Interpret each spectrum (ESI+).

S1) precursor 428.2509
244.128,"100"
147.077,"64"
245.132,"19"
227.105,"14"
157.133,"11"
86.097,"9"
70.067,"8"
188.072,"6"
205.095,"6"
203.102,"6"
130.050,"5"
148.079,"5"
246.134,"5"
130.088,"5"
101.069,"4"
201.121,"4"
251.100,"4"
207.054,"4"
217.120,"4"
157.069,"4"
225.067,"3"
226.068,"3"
C19H34N5O6+; most likely C19H33N5O6 as [M+H]+. No structure assigned. Class: Polypeptides. A better scan would help confirm this. RT 1.2 min.
Peak formulas, by exact mass: 86.097 C5H12N+; 130.050 C5H8NO3+; 147.077 C5H11N2O3+; 157.133 C8H17N2O+; 203.102 C8H15N2O4+; 227.105 C13H13N3O+•; 244.128 C10H18N3O4+
Candidates for C19H33N5O6 [M+H]+, with the chance of each: CCC(C)C(NC(=O)C(C)N)C(=O)N1CCCC1C(=O)NC(CCC(N)=O)C(=O)O (in silico) 0.09; CC(C)CC(NC(=O)C(C)N)C(=O)N1CCCC1C(=O)NC(CCC(N)=O)C(=O)O (in silico) 0.06; something else 0.85

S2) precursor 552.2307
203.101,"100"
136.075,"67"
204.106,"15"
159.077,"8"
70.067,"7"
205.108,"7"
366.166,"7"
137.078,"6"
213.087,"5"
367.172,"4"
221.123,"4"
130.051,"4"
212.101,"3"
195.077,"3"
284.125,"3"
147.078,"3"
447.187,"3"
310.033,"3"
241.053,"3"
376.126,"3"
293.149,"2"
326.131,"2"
[M+H]+ of C24H33N5O10; a weak lead is CC(NC(=O)C(N)CC(=O)O)C(=O)NC(Cc1ccc(O)cc1)C(=O)N1CCCC1C(=O)NC(CO)C(=O)O or something close to it. Class: Polypeptides. RT 1.7 min.
Peak formulas, by exact mass: 136.075 C8H10NO+; 203.101 C8H15N2O4+; 213.087 C9H13N2O4+; 221.123 C7H17N4O4+; 366.166 C17H24N3O6+; 367.172 C14H27N2O9+
Candidates for C24H33N5O10 [M+H]+, with the chance of each: CC(NC(=O)C(N)CC(=O)O)C(=O)NC(Cc1ccc(O)cc1)C(=O)N1CCCC1C(=O)NC(CO)C(=O)O 0.23; NCC(=O)NC(CCC(=O)O)C(=O)NC(Cc1ccc(O)cc1)C(=O)N1CCCC1C(=O)NC(CO)C(=O)O (in silico) 0.03; something else 0.74

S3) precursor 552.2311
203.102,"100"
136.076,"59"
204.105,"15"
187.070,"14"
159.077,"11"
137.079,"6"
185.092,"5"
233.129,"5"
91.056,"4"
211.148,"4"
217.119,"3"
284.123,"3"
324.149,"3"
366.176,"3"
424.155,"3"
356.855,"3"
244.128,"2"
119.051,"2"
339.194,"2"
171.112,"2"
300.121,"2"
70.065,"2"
[M+H]+ of C24H33N5O10; a weak lead is CC(NC(=O)C(N)CC(=O)O)C(=O)NC(Cc1ccc(O)cc1)C(=O)N1CCCC1C(=O)NC(CO)C(=O)O or something close to it. Class: Polypeptides. RT 1.4 min.
Peak formulas, by exact mass: 136.076 C8H10NO+; 159.077 C6H11N2O3+; 185.092 C8H13N2O3+; 203.102 C8H15N2O4+; 233.129 C13H17N2O2+
Candidates for C24H33N5O10 [M+H]+, with the chance of each: CC(NC(=O)C(N)CC(=O)O)C(=O)NC(Cc1ccc(O)cc1)C(=O)N1CCCC1C(=O)NC(CO)C(=O)O 0.23; NCC(=O)NC(CCC(=O)O)C(=O)NC(Cc1ccc(O)cc1)C(=O)N1CCCC1C(=O)NC(CO)C(=O)O (in silico) 0.03; something else 0.74

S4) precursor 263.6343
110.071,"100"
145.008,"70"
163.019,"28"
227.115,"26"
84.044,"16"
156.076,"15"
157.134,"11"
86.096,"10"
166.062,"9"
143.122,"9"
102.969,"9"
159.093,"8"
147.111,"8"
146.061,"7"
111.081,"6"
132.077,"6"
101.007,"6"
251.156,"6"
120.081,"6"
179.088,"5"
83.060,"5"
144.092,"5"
Not annotated. RT 1.7 min.

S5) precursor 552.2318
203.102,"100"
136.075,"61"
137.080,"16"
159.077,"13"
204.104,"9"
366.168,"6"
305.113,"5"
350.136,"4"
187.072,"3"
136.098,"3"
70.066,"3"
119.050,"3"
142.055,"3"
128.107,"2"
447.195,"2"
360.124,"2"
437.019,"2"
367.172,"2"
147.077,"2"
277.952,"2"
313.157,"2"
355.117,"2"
[M+H]+ of C24H33N5O10; a weak lead is CC(NC(=O)C(N)CC(=O)O)C(=O)NC(Cc1ccc(O)cc1)C(=O)N1CCCC1C(=O)NC(CO)C(=O)O or something close to it. Class: Polypeptides. RT 1.7 min.
Peak formulas, by exact mass: 136.075 C8H10NO+; 159.077 C6H11N2O3+; 203.102 C8H15N2O4+; 305.113 C15H17N2O5+; 350.136 C21H20NO4+; 366.168 C22H24NO4+
Candidates for C24H33N5O10 [M+H]+, with the chance of each: CC(NC(=O)C(N)CC(=O)O)C(=O)NC(Cc1ccc(O)cc1)C(=O)N1CCCC1C(=O)NC(CO)C(=O)O 0.53; something else 0.47

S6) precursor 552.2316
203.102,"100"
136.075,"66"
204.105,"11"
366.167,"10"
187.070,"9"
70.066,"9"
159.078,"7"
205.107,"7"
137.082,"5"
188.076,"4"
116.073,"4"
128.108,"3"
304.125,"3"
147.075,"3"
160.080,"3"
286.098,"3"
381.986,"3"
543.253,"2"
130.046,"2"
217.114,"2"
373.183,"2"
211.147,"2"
[M+H]+ of C24H33N5O10; a weak lead is CC(NC(=O)C(N)CC(=O)O)C(=O)NC(Cc1ccc(O)cc1)C(=O)N1CCCC1C(=O)NC(CO)C(=O)O or something close to it. Class: Polypeptides. RT 1.7 min.
Peak formulas, by exact mass: 70.066 C4H8N+; 136.075 C8H10NO+; 203.102 C8H15N2O4+
Candidates for C24H33N5O10 [M+H]+, with the chance of each: CC(NC(=O)C(N)CC(=O)O)C(=O)NC(Cc1ccc(O)cc1)C(=O)N1CCCC1C(=O)NC(CO)C(=O)O 0.24; NCC(=O)NC(CCC(=O)O)C(=O)NC(Cc1ccc(O)cc1)C(=O)N1CCCC1C(=O)NC(CO)C(=O)O (in silico) 0.03; something else 0.73

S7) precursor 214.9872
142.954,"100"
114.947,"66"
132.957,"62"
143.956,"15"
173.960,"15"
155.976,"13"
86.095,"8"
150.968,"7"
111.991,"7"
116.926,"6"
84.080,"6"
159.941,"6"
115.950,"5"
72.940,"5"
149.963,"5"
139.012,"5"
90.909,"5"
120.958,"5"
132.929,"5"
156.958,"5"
Likely inorganic or metal-containing ion. RT 1.6 min.

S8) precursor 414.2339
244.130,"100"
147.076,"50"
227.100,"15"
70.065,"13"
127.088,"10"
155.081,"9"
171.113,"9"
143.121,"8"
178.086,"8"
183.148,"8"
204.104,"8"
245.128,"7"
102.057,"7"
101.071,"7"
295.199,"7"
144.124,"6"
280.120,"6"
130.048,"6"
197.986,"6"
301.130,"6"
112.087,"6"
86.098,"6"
Ion formula probably C18H32N5O6+. RT 1.6 min.
Peak formulas, by exact mass: 70.065 C4H8N+; 101.071 C4H9N2O+; 112.087 C5H10N3+; 144.124 C5H14N5+; 147.076 C5H11N2O3+; 155.081 C7H11N2O2+; 171.113 C8H15N2O2+; 178.086 C10H12NO2+; 183.148 C10H19N2O+; 227.100 C8H13N5O3+•; 244.130 C10H18N3O4+

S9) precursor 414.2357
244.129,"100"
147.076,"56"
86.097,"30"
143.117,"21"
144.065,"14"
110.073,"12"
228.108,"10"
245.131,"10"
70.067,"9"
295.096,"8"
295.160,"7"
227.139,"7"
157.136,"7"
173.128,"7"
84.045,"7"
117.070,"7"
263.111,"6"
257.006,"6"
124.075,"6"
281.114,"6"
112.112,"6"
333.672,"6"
Ion formula probably C18H32N5O6+. A better scan would help confirm this. RT 1.6 min.
Peak formulas, by exact mass: 84.045 C4H6NO+; 86.097 C5H12N+; 112.112 C7H14N+; 117.070 C9H9+; 124.075 C7H10NO+; 143.117 C7H15N2O+; 144.065 C6H10NO3+; 147.076 C5H11N2O3+; 173.128 C8H17N2O2+; 227.139 C11H19N2O3+; 228.108 C8H14N5O3+; 244.129 C10H18N3O4+; 281.114 C13H17N2O5+; 295.160 C10H23N4O6+

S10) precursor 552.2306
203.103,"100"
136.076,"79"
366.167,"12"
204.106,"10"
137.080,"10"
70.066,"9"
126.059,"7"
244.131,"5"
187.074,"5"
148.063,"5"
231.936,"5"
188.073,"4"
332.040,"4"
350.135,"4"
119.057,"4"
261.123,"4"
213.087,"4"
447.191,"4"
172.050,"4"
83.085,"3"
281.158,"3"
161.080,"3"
[M+H]+ of C24H33N5O10; a weak lead is CC(NC(=O)C(N)CC(=O)O)C(=O)NC(Cc1ccc(O)cc1)C(=O)N1CCCC1C(=O)NC(CO)C(=O)O or something close to it. Class: Polypeptides. RT 1.3 min.
Peak formulas, by exact mass: 136.076 C8H10NO+; 203.103 C8H15N2O4+; 332.040 C15H10NO8+
Candidates for C24H33N5O10 [M+H]+, with the chance of each: CC(NC(=O)C(N)CC(=O)O)C(=O)NC(Cc1ccc(O)cc1)C(=O)N1CCCC1C(=O)NC(CO)C(=O)O 0.50; something else 0.50

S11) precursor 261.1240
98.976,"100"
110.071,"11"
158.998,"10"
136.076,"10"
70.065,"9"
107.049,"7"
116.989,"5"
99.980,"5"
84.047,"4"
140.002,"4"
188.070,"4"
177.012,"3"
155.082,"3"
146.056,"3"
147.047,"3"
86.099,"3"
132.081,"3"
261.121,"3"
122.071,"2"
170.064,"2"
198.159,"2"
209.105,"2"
Ion formula probably C14H17N2O3+. This ion alone may not settle the call. Much of the strong signal is not assigned to this ion. RT 1.6 min.

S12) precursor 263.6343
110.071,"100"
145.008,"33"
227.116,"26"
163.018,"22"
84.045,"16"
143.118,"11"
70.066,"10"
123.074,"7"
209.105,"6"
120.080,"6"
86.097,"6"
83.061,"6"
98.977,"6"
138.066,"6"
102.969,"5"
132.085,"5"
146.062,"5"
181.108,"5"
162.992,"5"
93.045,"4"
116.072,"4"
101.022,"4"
Unassigned. RT 1.4 min.

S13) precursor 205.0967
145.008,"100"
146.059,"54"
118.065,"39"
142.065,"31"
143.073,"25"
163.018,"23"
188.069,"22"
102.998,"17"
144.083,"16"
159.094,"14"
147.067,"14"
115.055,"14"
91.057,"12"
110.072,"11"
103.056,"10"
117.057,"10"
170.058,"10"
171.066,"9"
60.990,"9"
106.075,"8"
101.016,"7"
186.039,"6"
Ion formula C11H13N2O2+; adduct and structure open. A better scan would help confirm this. RT 1.4 min.

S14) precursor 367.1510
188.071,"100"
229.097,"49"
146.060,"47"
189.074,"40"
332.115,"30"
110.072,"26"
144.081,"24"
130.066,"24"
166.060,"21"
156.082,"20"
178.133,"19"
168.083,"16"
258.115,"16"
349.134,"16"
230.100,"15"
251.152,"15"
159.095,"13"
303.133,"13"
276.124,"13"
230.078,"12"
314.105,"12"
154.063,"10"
C17H23N2O7+; most likely C17H22N2O7 as [M+H]+. No structure assigned. A better scan would help confirm this. RT 1.2 min.
Peak formulas, by exact mass: 144.081 C10H10N+; 146.060 C9H8NO+; 154.063 C8H10O3+•; 188.071 C11H10NO2+; 229.097 C13H13N2O2+; 230.078 C10H14O6+•; 251.152 C14H21NO3+•; 303.133 C16H19N2O4+ (loss of CH2O2 + H2O)
Candidates for C17H22N2O7 [M+H]+, with the chance of each: 1-beta-D-Glucopyranosyl-L-tryptophan, NC(Cc1cn(C2OC(CO)C(O)C(O)C2O)c2ccccc12)C(=O)O 0.40; N-(1-Deoxy-1-fructosyl)tryptophan, O=C(O)C(Cc1c[nH]c2ccccc12)NCC1(O)OC(CO)C(O)C1O 0.03; something else 0.57

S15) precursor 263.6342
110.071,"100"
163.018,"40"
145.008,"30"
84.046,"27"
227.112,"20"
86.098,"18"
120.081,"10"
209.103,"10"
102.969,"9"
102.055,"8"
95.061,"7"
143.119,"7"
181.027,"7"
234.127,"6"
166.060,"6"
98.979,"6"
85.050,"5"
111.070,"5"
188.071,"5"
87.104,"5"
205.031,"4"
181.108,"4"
Unknown. RT 1.4 min.

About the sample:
Instrument: impact
Medium: LB
Setting: static 24-well plate, 37 C
Run type: medium control
Time: 72 h
Title: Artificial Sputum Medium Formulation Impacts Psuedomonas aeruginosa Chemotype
